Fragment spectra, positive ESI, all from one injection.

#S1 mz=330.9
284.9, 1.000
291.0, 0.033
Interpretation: Likely inorganic or metal-containing ion. Estimated probability 0.65. Retention 671 s. Energy setting: 35.

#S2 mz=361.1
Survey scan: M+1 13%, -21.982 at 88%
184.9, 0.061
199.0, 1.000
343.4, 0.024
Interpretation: Likely inorganic or metal-containing ion. Estimated probability 0.65. Retention 753 s. Energy setting: 35.

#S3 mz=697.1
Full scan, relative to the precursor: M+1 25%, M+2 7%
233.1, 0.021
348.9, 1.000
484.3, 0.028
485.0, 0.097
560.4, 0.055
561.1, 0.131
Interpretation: Likely inorganic or metal-containing ion. Estimated probability 0.65. Retention 771 s. Energy setting: 35.

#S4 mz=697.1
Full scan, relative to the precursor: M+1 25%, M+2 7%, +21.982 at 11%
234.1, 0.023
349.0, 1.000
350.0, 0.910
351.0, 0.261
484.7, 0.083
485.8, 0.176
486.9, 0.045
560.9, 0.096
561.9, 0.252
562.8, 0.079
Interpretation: Likely inorganic or metal-containing ion. Estimated probability 0.65. Retention 775 s. Energy setting: 35.

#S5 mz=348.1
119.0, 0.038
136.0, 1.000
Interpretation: Likely inorganic or metal-containing ion. Estimated probability 0.65. Retention 1079 s. Energy setting: 35.

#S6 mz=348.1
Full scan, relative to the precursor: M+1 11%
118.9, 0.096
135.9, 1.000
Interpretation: Likely inorganic or metal-containing ion. Estimated probability 0.65. Retention 1081 s. Energy setting: 35.

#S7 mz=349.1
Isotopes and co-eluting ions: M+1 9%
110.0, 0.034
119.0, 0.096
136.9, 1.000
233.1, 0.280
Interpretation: Likely inorganic or metal-containing ion. Estimated probability 0.65. Retention 1120 s. Energy setting: 35.

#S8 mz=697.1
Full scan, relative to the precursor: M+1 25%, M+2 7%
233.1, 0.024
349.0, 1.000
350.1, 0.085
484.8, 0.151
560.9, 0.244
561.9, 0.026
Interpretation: Likely inorganic or metal-containing ion. Estimated probability 0.80. Retention 1125 s. Energy setting: 35.

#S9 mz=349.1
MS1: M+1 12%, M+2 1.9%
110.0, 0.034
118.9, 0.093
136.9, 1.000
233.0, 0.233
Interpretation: Likely inorganic or metal-containing ion. Estimated probability 0.65. Retention 1128 s. Energy setting: 35.

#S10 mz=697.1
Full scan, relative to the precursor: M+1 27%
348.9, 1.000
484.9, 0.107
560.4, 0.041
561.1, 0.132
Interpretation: Likely inorganic or metal-containing ion. Estimated probability 0.65. Retention 1129 s. Energy setting: 35.

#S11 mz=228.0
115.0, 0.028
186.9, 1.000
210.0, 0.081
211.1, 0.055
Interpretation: Likely inorganic or metal-containing ion. Estimated probability 0.65. Retention 1467 s. Energy setting: 35.

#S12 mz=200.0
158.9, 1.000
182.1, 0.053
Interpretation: Likely inorganic or metal-containing ion. Estimated probability 0.65. Retention 3290 s. Energy setting: 35.

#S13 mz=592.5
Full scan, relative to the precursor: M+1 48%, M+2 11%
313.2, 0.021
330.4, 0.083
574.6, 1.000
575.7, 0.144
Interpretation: Likely inorganic or metal-containing ion. Estimated probability 0.80. Retention 6074 s. Energy setting: 35.

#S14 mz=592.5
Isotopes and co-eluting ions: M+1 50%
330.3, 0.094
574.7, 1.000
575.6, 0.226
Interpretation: Likely inorganic or metal-containing ion. This scan alone may not settle the call. Estimated probability 0.78. Retention 6078 s. Energy setting: 35.

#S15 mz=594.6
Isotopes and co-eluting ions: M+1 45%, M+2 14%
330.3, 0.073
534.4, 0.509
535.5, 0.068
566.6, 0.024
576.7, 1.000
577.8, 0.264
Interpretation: Likely inorganic or metal-containing ion. This scan alone may not settle the call. Estimated probability 0.78. Retention 6292 s. Energy setting: 35.

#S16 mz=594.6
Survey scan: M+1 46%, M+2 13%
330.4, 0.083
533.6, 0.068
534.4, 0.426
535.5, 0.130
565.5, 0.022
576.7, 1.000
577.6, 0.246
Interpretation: Likely inorganic or metal-containing ion. This scan alone may not settle the call. Estimated probability 0.78. Retention 6294 s. Energy setting: 35.

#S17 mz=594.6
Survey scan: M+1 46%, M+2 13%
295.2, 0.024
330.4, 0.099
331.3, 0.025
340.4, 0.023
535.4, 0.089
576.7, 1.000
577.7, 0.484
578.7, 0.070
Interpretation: Likely inorganic or metal-containing ion. This scan alone may not settle the call. Estimated probability 0.78. Retention 6295 s. Energy setting: 35.

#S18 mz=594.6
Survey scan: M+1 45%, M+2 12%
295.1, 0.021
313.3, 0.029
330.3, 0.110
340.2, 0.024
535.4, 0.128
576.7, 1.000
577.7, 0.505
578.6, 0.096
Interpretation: Likely inorganic or metal-containing ion. Estimated probability 0.80. Retention 6298 s. Energy setting: 35.

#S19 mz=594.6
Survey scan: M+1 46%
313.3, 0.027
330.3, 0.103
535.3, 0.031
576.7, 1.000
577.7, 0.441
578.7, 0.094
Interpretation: Likely inorganic or metal-containing ion. This scan alone may not settle the call. Estimated probability 0.78. Retention 6302 s. Energy setting: 35.

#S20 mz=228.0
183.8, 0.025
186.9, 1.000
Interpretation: Likely inorganic or metal-containing ion. Estimated probability 0.65. Retention 6312 s. Energy setting: 35.

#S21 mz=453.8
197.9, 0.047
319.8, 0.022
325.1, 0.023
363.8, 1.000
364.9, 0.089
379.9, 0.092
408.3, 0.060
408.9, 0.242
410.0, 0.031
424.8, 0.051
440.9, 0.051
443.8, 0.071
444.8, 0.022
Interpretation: Likely inorganic or metal-containing ion. Estimated probability 0.65. Retention 6340 s. Energy setting: 35.

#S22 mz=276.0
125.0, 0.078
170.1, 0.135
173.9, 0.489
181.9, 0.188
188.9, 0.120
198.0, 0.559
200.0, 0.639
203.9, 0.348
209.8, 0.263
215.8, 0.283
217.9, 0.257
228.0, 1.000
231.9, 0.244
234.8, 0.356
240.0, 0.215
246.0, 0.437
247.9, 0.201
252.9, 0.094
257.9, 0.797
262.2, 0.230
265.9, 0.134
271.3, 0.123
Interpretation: Likely inorganic or metal-containing ion. Estimated probability 0.65. Retention 6343 s. Energy setting: 35.

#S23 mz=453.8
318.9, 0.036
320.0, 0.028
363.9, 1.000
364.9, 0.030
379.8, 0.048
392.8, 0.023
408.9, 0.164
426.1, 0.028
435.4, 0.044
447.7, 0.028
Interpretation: Likely inorganic or metal-containing ion. Estimated probability 0.65. Retention 6346 s. Energy setting: 35.

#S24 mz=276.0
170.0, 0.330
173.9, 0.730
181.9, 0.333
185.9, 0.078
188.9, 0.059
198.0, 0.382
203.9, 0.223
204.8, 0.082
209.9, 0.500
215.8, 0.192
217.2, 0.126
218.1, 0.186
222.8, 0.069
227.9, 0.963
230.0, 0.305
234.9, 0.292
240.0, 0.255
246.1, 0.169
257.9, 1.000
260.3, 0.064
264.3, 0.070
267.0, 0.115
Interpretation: Likely inorganic or metal-containing ion. Estimated probability 0.65. Retention 6347 s. Energy setting: 35.

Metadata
Listed for the study as a whole: food metagenome, blank sample
Acquired on: LTQ-FT (Thermo Fisher Scientific)
Sample: food: Pork sausage Vienna; organism: food metagenome
Dataset: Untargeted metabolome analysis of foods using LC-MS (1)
